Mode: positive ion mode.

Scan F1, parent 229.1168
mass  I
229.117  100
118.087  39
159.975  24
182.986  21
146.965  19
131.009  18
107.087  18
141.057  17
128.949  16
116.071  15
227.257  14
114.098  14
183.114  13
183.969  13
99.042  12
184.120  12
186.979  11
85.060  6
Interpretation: Composition C10H17N2O4+; not identified further. This scan alone may not settle the call. Retention time: 1.5 min.

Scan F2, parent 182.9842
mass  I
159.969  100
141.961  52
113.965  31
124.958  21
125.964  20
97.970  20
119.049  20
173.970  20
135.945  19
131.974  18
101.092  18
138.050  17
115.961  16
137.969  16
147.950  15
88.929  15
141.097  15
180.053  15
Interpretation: Likely inorganic or metal-containing ion. This scan alone may not settle the call. Retention time: 1.4 min.

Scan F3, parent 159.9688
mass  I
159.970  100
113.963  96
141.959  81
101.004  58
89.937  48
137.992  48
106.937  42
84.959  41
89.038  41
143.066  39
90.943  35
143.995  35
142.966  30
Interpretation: Best ion formula, uncertain: C4H2NO4S+. This scan alone may not settle the call. Retention time: 1.3 min.

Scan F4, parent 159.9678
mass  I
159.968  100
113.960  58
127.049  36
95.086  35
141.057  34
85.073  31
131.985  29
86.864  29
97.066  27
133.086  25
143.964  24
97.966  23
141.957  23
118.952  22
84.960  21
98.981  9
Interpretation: Likely inorganic or metal-containing ion. This scan alone may not settle the call. Retention time: 1.4 min.

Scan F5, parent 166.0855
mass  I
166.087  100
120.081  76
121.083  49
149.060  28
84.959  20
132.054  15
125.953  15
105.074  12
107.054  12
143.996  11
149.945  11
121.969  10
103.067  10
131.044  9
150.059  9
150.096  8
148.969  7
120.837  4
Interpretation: Assigned ions: 149.060 C9H9O2+, 120.081 C8H10N+. C9H12NO2+; most likely C9H11NO2 as [M+H]+. No structure assigned. Retention time: 0.8 min.

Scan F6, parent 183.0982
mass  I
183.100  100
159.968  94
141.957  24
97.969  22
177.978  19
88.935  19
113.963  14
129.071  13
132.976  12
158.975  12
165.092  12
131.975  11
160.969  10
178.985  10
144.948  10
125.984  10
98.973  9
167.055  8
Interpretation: Likely inorganic or metal-containing ion. Retention time: 1.6 min.

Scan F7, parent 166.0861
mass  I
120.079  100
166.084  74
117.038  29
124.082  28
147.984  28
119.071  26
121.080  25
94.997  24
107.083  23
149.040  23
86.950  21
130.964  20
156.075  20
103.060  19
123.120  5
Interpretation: Composition C9H12NO2+; not identified further. Much of the strong signal is not assigned to this ion. Retention time: 0.8 min.

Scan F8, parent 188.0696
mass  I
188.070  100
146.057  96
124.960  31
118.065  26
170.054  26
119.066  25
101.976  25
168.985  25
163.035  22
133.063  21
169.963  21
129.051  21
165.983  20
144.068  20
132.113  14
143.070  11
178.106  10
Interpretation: Composition C11H10NO2+; not identified further. This scan alone may not settle the call. Much of the strong signal is not assigned to this ion. Retention time: 1.0 min.

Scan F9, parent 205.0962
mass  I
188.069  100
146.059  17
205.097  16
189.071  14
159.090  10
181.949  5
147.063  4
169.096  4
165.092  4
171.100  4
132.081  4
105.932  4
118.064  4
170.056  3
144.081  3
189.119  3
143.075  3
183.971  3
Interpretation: Tentatively Tryptophan, NC(Cc1c[nH]c2ccccc12)C(=O)O (C11H12N2O2, [M+H]+). This scan alone may not settle the call. Retention time: 1.0 min.
Possible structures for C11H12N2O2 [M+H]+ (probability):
  60% Tryptophan, NC(Cc1c[nH]c2ccccc12)C(=O)O
  16% 2-(1H-indol-3-ylmethylamino)acetic acid, O=C(O)CNCc1c[nH]c2ccccc12
  24% something else

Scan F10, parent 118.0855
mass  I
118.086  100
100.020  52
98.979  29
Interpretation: Best ion formula, uncertain: C5H12NO2+. This scan alone may not settle the call. Retention time: 0.9 min.

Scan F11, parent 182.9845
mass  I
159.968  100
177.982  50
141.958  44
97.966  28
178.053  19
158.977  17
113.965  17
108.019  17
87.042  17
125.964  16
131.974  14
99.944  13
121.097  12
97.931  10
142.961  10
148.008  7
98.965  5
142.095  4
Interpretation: Likely inorganic or metal-containing ion. Retention time: 0.8 min.

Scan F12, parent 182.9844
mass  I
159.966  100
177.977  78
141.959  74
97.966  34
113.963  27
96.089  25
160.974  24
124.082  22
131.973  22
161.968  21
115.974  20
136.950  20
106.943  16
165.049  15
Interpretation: Likely inorganic or metal-containing ion. Retention time: 1.6 min.

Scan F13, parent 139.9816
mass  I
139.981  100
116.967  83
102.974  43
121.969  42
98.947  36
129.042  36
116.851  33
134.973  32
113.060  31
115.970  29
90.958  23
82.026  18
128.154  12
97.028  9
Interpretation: Likely inorganic or metal-containing ion. This scan alone may not settle the call. Retention time: 1.3 min.

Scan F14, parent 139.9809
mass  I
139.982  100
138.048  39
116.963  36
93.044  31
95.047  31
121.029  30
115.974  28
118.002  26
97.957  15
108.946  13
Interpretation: Likely inorganic or metal-containing ion. This scan alone may not settle the call. Retention time: 1.0 min.

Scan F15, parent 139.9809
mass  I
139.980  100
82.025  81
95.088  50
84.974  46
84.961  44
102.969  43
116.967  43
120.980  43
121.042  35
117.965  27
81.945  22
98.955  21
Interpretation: Likely inorganic or metal-containing ion. This scan alone may not settle the call. Retention time: 1.4 min.

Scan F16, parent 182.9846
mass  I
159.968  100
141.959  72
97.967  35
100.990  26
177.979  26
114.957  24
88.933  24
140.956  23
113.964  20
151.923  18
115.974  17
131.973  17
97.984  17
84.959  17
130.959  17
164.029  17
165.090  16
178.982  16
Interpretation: Likely inorganic or metal-containing ion. This scan alone may not settle the call. Retention time: 1.2 min.

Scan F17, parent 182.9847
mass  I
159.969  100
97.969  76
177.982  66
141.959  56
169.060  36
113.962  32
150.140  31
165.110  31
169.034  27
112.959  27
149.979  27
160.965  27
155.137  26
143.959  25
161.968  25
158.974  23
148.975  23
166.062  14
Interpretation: Likely inorganic or metal-containing ion. This scan alone may not settle the call. Retention time: 0.9 min.

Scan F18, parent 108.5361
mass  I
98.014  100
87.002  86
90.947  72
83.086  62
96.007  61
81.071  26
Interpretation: Likely inorganic or metal-containing ion. This scan alone may not settle the call. Retention time: 1.5 min.

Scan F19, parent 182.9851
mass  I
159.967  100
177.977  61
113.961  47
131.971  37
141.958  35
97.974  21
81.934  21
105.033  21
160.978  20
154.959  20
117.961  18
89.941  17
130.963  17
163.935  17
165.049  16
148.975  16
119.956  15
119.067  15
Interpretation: Likely inorganic or metal-containing ion. This scan alone may not settle the call. Retention time: 1.2 min.

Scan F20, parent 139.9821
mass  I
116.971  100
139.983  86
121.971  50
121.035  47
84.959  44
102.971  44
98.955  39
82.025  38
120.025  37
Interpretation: Likely inorganic or metal-containing ion. This scan alone may not settle the call. Retention time: 0.9 min.

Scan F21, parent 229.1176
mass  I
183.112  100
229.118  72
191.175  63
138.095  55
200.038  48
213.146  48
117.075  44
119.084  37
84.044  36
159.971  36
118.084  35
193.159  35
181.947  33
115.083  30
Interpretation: Composition C10H17N2O4+; not identified further. This scan alone may not settle the call. Much of the strong signal is not assigned to this ion. Retention time: 1.4 min.

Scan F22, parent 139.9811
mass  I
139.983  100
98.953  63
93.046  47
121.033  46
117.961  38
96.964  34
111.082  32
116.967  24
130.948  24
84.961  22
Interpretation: Likely inorganic or metal-containing ion. This scan alone may not settle the call. Retention time: 1.1 min.

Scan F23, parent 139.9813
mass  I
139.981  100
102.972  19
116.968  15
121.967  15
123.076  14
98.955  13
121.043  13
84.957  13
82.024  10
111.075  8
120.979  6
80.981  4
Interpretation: Likely inorganic or metal-containing ion. Retention time: 1.1 min.

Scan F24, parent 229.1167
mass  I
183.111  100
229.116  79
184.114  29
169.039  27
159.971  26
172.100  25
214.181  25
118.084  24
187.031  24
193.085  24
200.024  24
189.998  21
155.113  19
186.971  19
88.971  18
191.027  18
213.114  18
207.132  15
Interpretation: Composition C10H17N2O4+; not identified further. This scan alone may not settle the call. Much of the strong signal is not assigned to this ion. Retention time: 1.2 min.

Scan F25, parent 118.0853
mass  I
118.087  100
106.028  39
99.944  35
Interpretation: Composition C5H12NO2+; not identified further. This scan alone may not settle the call. Retention time: 0.9 min.

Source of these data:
Source: Homo sapiens
Mass spectrometer: maXis
Time: week 0
Material: skin swab, Foot
Method: C18 positive ESI, maXis Q-TOF
Treatment: personal products before study
Clinical group: healthy
Data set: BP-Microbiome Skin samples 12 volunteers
